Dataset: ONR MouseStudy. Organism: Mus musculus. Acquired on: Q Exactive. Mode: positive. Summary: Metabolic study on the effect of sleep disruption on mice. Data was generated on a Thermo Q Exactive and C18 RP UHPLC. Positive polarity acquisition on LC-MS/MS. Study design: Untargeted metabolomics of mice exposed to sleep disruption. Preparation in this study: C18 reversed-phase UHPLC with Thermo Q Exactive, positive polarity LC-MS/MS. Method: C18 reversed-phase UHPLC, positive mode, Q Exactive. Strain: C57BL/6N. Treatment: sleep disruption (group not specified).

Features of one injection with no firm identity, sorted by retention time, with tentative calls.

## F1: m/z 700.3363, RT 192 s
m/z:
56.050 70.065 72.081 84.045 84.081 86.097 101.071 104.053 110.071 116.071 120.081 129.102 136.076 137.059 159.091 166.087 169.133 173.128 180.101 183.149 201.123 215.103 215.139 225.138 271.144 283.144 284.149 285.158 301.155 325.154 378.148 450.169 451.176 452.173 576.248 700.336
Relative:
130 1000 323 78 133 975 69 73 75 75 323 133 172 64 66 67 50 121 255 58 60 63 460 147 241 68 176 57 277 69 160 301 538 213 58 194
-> Small ions: 159.091 C10H11N2+, 120.081 C8H10N+, 116.071 C5H10NO2+, 101.071 C4H9N2O+, 86.097 C5H12N+, 84.081 C5H10N+, 84.045 C4H6NO+, 72.081 C4H10N+, 70.065 C4H8N+, 56.050 C3H6N+. Commonly read as 120.081 (phenylalanine immonium), 86.097 (leucine or isoleucine immonium), 70.065 (proline immonium), though other structures fit.

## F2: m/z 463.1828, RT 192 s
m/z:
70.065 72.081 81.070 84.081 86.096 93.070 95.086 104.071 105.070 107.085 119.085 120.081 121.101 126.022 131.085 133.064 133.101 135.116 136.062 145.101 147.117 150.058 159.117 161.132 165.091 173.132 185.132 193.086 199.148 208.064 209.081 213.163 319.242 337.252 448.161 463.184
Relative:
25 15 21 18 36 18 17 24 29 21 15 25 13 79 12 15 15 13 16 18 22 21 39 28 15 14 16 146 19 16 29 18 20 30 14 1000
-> Tentatively Diferuloyl putrescine, COc1cc(C=CC(=O)NCCCCNC(=O)C=Cc2ccc(O)c(OC)c2)ccc1O (C24H28N2O6, [M+Na]+). A better scan would help confirm this.
Peaks: 70.065: C4H8N+; 72.081: C4H10N+; 81.070: C6H9+; 84.081: C5H10N+; 86.096: C5H12N+; 93.070: C7H9+; 95.086: C7H11+; 104.071: C4H10NO2+; 105.070: C8H9+; 107.085: C8H11+; 119.085: C9H11+; 120.081: C8H10N+; 131.085: C10H11+; 133.064: C9H9O+; 133.101: C10H13+; 135.116: C10H15+; 145.101: C11H13+; 147.117: C11H15+; 159.117: C12H15+; 161.132: C12H17+; 165.091: C10H13O2+; 173.132: C13H17+; 185.132: C14H17+; 193.086: C11H13O3+; 199.148: C15H19+; 208.064: C13H8N2O+•; 209.081: C11H13O4+; 213.163: C16H21+; 463.184: C24H28N2NaO6+ precursor
Ranked candidates for C24H28N2O6 [M+Na]+: Diferuloyl putrescine, COc1cc(C=CC(=O)NCCCCNC(=O)C=Cc2ccc(O)c(OC)c2)ccc1O, p=61%; COc1ccc(C=CC(=O)NCCCCNC(=O)C=Cc2ccc(OC)c(O)c2)cc1O, p=4%; other, p=35%

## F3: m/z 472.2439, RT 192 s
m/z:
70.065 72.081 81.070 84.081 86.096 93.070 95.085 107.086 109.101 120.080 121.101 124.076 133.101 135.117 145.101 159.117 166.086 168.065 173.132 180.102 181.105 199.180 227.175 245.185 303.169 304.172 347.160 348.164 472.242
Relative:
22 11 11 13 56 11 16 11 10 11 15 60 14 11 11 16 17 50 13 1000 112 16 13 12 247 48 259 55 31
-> Ion formula probably C25H34N3O6+. This spectrum alone may not be enough to confirm it.
Peaks: 86.096: C5H12N+; 124.076: C7H10NO+; 168.065: C8H10NO3+; 180.102: C10H14NO2+; 303.169: C17H23N2O3+; 347.160: C18H23N2O5+; 472.242: C25H34N3O6+ precursor
Ranked candidates for C25H33N3O6 [M+H]+: O=C(C=Cc1ccc(O)c(O)c1)NCCCCNCCCNC(=O)CCc1ccc(O)c(O)c1, p=10%; NCCCCN(CCCNC(=O)CCc1ccc(O)c(O)c1)C(=O)C=Cc1ccc(O)c(O)c1 (in silico), p=3%; other, p=87%

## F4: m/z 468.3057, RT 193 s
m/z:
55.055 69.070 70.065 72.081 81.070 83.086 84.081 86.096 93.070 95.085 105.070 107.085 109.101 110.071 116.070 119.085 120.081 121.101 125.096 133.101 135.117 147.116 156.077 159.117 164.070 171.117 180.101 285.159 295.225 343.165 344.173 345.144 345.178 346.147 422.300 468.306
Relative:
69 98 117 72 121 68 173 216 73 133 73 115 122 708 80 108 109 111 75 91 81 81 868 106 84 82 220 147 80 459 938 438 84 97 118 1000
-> C24H42N3O6+; most likely C24H41N3O6 as [M+H]+. No structure assigned. A better scan would help confirm this.
Peaks: 55.055: C4H7+; 69.070: C5H9+; 70.065: C4H8N+; 72.081: C4H10N+; 81.070: C6H9+; 83.086: C6H11+; 84.081: C5H10N+; 86.096: C5H12N+; 93.070: C7H9+; 95.085: C7H11+; 105.070: C8H9+; 107.085: C8H11+; 109.101: C8H13+; 110.071: C5H8N3+; 116.070: C5H10NO2+; 119.085: C9H11+; 120.081: C8H10N+; 125.096: C8H13O+; 133.101: C10H13+; 135.117: C10H15+; 147.116: C11H15+; 156.077: C6H10N3O2+; 159.117: C12H15+; 164.070: C9H10NO2+; 171.117: C13H15+; 180.101: C10H14NO2+; 422.300: C23H40N3O4+ (loss of CH2O2); 468.306: C24H42N3O6+ precursor
Ranked candidates for C24H41N3O6 [M+H]+: CCCCCCCCC1OOC(CCCCCCCC(=O)NC(Cc2cnc[nH]2)C(=O)O)O1 (in silico), p=10%; other, p=90%

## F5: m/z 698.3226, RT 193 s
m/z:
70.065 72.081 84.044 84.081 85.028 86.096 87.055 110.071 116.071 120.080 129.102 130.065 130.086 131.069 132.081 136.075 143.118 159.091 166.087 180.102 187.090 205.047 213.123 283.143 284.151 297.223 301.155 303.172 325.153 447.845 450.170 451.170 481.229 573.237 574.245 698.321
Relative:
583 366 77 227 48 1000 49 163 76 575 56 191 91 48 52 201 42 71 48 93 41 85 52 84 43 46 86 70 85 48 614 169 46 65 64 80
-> C35H48N5O8S+; most likely C35H47N5O8S as [M+H]+. No structure assigned. A better scan would help confirm this.
Peaks: 70.065: C4H8N+; 72.081: C4H10N+; 84.044: C4H6NO+; 84.081: C5H10N+; 85.028: C4H5O2+; 86.096: C5H12N+; 87.055: C3H7N2O+; 110.071: C5H8N3+; 116.071: C5H10NO2+; 120.080: C8H10N+; 129.102: C6H13N2O+; 130.065: C9H8N+; 130.086: C6H12NO2+; 132.081: C9H10N+; 136.075: C8H10NO+; 143.118: C7H15N2O+; 159.091: C10H11N2+; 166.087: C9H12NO2+; 180.102: C10H14NO2+; 187.090: C8H15N2OS+; 205.047: C6H9N2O6+; 213.123: C10H17N2O3+; 303.172: C17H23N2O3+; 450.170: C21H28N3O6S+; 573.237: C28H37N4O7S+; 698.321: C35H48N5O8S+ precursor

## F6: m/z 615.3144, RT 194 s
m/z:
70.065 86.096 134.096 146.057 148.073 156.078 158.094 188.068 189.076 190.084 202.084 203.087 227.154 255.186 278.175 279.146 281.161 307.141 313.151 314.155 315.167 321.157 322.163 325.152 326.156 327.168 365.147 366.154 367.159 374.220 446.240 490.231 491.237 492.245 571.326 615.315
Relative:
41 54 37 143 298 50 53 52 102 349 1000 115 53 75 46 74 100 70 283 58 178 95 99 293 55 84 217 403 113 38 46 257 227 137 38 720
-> Tentatively Urobilinogen, CCC1=C(C)C(Cc2[nH]c(Cc3[nH]c(CC4NC(=O)C(C)=C4CC)c(C)c3CCC(=O)O)c(CCC(=O)O)c2C)NC1=O (C33H44N4O6, [M+Na]+). Class: Tetrapyrroles and derivatives.
Peaks: 70.065: C4H8N+; 86.096: C5H12N+; 146.057: C7H9NNaO+; 148.073: C7H11NNaO+; 156.078: C9H11NNa+; 158.094: C9H13NNa+; 188.068: C9H11NNaO2+; 189.076: C8H13O5+; 190.084: C9H13NNaO2+; 202.084: C10H13NNaO2+; 227.154: C15H19N2+; 255.186: C17H23N2+; 278.175: C16H24NO3+; 322.163: C15H25NNaO5+; 446.240: C25H33N3NaO3+; 491.237: C26H34N3NaO5+•; 492.245: C26H35N3NaO5+; 615.315: C33H44N4NaO6+ precursor
Ranked candidates for C33H44N4O6 [M+Na]+: Urobilinogen, CCC1=C(C)C(Cc2[nH]c(Cc3[nH]c(CC4NC(=O)C(C)=C4CC)c(C)c3CCC(=O)O)c(CCC(=O)O)c2C)NC1=O, p=64%; CCC1=C(C)C(Cc2[nH]c(Cc3[nH]c(CC4NC(=O)C(CC)=C4C)c(C)c3CCC(=O)O)c(CCC(=O)O)c2C)NC1=O, p=4%; other, p=32%

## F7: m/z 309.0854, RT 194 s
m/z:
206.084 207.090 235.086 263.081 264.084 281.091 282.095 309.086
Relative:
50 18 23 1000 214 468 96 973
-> Likely Flazin, O=C(O)c1cc2c([nH]c3ccccc32)c(-c2ccc(CO)o2)n1 (C17H12N2O4, [M+H]+).
Peaks: 263.081: C16H11N2O2+ (loss of CH2O2); 281.091: C16H13N2O3+ (loss of CO); 309.086: C17H13N2O4+ precursor
Ranked candidates for C17H12N2O4 [M+H]+: Flazin, O=C(O)c1cc2c([nH]c3ccccc32)c(-c2ccc(CO)o2)n1, p=75%; other, p=25%

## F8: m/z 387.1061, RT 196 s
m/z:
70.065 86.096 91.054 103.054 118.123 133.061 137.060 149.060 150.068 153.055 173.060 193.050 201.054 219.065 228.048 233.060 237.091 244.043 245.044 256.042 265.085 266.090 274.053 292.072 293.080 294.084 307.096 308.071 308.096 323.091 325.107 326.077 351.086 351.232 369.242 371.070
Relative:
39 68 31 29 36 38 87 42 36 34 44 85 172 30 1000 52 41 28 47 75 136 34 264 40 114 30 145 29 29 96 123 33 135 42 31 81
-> Ion formula C20H19O8+; adduct and structure open. Some main peaks are unassigned, so the spectrum may be mixed.
